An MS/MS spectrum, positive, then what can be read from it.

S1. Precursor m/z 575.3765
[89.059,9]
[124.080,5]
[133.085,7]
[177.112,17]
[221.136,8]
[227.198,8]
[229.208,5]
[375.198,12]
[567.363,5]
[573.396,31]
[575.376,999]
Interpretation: Fragment formulas: 375.198 C16H32NaO8+, 177.112 C8H17O4+, 133.085 C6H13O3+, 89.059 C4H9O2+. Ion C28H56NaO10+, likely [M+Na]+ of C28H56O10; structure open. Retention time: 6.1 min.
